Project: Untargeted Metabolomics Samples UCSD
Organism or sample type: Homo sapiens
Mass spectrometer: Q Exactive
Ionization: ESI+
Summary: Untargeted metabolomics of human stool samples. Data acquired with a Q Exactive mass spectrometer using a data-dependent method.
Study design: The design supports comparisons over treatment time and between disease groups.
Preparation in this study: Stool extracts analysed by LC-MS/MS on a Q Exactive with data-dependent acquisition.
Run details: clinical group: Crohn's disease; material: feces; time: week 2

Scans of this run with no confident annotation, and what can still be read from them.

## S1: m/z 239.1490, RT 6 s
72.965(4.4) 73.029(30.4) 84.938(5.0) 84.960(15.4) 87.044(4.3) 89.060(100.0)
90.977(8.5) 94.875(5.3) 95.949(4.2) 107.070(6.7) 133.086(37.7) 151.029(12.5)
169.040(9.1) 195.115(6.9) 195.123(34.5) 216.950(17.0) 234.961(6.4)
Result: [M+H]+ of C10H22O6, probably pentaethylene glycol, OCCOCCOCCOCCOCCO. Estimated probability 0.70.
Candidates for C10H22O6 [M+H]+, with the chance of each: pentaethylene glycol, OCCOCCOCCOCCOCCO (0.70); other (0.30)

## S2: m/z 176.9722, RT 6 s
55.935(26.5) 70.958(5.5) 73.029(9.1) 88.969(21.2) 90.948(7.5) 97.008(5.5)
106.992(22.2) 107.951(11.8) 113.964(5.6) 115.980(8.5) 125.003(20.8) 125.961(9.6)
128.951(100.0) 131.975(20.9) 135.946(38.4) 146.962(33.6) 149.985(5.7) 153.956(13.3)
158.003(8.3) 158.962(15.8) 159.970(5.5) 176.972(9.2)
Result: Reads as inorganic or metal-containing ion. Estimated probability 0.80.

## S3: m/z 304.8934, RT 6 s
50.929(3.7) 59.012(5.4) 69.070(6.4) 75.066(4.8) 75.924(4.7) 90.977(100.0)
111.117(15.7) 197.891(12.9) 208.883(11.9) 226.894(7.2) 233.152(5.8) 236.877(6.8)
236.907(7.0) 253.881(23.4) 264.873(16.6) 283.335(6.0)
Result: Reads as inorganic or metal-containing ion. Estimated probability 0.80.

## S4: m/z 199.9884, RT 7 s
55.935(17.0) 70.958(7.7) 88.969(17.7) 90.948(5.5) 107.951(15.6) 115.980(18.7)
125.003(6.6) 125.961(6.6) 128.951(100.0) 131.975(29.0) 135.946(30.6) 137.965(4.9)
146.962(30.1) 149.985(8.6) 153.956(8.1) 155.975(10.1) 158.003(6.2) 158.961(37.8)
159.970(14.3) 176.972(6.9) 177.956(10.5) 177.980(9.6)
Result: Reads as inorganic or metal-containing ion. Estimated probability 0.80.

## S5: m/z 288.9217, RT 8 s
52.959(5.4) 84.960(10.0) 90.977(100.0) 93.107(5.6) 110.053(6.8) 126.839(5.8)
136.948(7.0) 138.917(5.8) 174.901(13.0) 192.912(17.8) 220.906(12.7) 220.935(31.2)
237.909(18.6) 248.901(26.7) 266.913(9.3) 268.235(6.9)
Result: Reads as inorganic or metal-containing ion. Estimated probability 0.80.

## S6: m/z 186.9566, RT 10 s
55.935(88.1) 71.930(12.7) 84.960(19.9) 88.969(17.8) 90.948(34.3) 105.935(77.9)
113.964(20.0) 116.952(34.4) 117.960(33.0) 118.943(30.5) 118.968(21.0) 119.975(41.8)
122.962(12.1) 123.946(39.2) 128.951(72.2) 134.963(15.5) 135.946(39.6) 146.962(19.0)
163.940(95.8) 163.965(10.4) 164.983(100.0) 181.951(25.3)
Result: Reads as inorganic or metal-containing ion. Estimated probability 0.80.

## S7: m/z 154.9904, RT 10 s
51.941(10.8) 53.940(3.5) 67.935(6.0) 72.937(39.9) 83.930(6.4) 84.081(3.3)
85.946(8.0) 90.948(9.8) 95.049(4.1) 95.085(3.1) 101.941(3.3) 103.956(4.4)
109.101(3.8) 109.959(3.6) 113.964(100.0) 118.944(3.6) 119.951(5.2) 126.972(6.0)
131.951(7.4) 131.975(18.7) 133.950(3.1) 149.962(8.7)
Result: Reads as inorganic or metal-containing ion. Estimated probability 0.80.

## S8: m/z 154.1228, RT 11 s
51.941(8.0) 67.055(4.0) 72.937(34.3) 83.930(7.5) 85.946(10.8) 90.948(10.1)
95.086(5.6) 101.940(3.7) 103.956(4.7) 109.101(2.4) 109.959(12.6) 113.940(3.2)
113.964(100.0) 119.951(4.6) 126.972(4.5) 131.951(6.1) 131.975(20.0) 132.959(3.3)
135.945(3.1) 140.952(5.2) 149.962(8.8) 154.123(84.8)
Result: Reads as inorganic or metal-containing ion. Estimated probability 0.80.

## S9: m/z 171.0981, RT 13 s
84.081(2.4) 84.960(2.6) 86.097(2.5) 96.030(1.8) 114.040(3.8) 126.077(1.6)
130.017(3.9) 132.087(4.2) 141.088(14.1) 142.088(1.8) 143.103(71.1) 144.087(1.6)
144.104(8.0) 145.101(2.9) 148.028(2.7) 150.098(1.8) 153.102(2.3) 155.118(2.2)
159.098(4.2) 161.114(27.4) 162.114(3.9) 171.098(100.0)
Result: Likely magnesium adduct ion: MgC6H15N2O2+. Estimated probability 0.61.

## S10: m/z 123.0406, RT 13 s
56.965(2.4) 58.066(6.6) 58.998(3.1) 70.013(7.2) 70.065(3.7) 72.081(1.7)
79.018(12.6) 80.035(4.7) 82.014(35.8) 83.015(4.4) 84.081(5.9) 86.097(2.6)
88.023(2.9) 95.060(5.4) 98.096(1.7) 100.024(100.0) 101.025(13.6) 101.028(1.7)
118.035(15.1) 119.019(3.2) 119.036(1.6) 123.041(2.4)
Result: Likely magnesium adduct ion: MgC4H7N2O+. Estimated probability 0.60.

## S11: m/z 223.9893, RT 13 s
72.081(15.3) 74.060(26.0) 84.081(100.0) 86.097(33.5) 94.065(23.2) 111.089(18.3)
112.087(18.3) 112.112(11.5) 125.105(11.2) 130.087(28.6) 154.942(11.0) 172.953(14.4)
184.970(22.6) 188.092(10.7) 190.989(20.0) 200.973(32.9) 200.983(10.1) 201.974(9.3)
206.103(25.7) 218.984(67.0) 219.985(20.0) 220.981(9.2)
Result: Reads as inorganic or metal-containing ion. A better scan would help confirm this. Estimated probability 0.75.

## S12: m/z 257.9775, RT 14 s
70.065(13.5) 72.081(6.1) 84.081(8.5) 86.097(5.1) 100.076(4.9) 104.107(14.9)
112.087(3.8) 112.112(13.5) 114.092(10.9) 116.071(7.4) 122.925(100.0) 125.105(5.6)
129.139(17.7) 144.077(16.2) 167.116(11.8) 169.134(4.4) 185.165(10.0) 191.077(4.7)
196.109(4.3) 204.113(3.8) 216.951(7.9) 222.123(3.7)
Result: Reads as inorganic or metal-containing ion. A better scan would help confirm this. Estimated probability 0.78.

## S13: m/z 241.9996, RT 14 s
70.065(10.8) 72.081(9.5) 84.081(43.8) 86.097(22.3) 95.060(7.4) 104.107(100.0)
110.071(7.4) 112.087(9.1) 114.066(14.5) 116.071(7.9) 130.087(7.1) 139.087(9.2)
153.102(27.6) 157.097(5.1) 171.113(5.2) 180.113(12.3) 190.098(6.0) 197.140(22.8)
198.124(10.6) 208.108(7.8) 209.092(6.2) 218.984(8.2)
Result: Reads as inorganic or metal-containing ion. A better scan would help confirm this. Estimated probability 0.78.

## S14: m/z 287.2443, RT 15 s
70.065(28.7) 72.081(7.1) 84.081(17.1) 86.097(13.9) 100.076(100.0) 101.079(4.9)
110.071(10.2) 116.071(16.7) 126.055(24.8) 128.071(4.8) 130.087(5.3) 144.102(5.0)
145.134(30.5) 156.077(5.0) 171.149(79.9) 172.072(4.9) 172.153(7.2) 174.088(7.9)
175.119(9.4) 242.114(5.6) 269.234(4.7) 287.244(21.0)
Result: [M+H]+ of C14H30N4O2; best candidate, uncertain: N1,N12-Diacetylspermine, CC(=O)NCCCNCCCCNCCCNC(C)=O. Class: Carboximidic acids and derivatives. Estimated probability 0.66.
Candidates for C14H30N4O2 [M+H]+, with the chance of each: N1,N12-Diacetylspermine, CC(=O)NCCCNCCCCNCCCNC(C)=O (0.66); other (0.34)

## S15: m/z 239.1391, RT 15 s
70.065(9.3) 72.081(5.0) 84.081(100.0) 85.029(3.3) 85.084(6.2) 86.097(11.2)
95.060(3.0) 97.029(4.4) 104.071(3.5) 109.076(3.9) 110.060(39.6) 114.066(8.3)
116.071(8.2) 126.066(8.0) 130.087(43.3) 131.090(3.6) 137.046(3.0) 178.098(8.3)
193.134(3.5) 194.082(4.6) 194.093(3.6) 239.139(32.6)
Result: Likely formula C12H18N2O3 ([M+H]+, ion C12H19N2O3+). Estimated probability 0.75.
Candidates for C12H18N2O3 [M+H]+, with the chance of each: 2-amino-6-(2-methyl-4-oxopyridin-1-yl)hexanoic acid, Cc1cc(=O)ccn1CCCCC(N)C(=O)O (0.19); NC(CCCCNc1ccc(O)cc1)C(=O)O (in silico) (0.09); other (0.72)

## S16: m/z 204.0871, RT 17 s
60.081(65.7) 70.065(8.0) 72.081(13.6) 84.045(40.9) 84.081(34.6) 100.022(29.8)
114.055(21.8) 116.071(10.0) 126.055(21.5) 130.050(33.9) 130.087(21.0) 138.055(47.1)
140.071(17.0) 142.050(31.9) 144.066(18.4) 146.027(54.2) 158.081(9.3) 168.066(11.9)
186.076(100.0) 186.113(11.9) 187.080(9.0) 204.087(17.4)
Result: Likely formula C8H13NO5 ([M+H]+, ion C8H14NO5+). Estimated probability 0.81.

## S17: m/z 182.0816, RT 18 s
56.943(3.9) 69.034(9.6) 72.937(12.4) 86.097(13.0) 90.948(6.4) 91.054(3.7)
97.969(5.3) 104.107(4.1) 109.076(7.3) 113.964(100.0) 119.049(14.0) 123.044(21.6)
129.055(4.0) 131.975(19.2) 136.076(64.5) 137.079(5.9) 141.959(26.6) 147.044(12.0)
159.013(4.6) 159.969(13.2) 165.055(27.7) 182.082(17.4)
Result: Composition C9H12NO3+; not identified further. Some main peaks are unassigned, so the spectrum may be mixed.

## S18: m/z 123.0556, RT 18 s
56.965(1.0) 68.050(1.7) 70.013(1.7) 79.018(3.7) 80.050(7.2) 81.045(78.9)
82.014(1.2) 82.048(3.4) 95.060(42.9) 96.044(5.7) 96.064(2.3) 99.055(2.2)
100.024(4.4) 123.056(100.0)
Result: Likely formula C6H6N2O ([M+H]+, ion C6H7N2O+). Estimated probability 0.85.
Candidates, with the chance of each: 2-Acetylpyrazine, CC(=O)c1cnccn1 as [M+H]+ (0.40); imidazole propionate, O=C(O)CCc1c[nH]cn1 as [M+H-H2O]+ (0.07); other (0.53)

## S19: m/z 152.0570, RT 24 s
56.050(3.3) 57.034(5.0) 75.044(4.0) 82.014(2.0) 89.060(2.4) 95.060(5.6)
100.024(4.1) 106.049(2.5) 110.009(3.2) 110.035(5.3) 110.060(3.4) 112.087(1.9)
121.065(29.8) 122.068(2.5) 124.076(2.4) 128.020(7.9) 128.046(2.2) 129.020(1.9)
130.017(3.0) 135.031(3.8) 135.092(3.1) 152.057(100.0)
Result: Composition C5H6N5O+; not identified further.

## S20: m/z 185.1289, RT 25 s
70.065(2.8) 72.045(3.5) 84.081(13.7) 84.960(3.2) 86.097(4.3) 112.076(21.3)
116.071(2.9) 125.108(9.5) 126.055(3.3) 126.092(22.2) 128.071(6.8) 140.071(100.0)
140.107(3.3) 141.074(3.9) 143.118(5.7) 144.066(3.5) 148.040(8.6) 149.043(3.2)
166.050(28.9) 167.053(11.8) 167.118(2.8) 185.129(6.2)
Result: Likely formula C9H16N2O2 ([M+H]+, ion C9H17N2O2+). Estimated probability 0.73.
Candidates for C9H16N2O2 [M+H]+, with the chance of each: CC(=O)NCCCCCNC=C=O (in silico) (0.10); N-(4-acetamidobutyl)prop-2-enamide, C=CC(=O)NCCCCNC(C)=O (in silico) (0.05); other (0.85)

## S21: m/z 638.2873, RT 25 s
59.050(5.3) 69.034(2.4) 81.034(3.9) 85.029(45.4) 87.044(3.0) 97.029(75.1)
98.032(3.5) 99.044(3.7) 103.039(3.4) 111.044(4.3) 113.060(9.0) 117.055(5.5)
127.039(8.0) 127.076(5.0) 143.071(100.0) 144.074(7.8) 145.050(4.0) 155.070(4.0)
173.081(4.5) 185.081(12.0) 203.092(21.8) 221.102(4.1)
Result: Likely formula C24H44O18 ([M+NH4]+, ion C24H48NO18+). Class: Organooxygen compounds. Estimated probability 0.89.

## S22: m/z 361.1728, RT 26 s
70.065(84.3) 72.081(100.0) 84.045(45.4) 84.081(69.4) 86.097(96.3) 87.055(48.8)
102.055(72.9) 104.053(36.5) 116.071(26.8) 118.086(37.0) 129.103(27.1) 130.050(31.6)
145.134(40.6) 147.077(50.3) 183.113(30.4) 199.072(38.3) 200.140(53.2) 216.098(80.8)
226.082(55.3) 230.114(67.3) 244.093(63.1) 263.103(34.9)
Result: Likely formula C14H24N4O7 ([M+H]+, ion C14H25N4O7+). A better scan would help confirm this. Estimated probability 0.87.
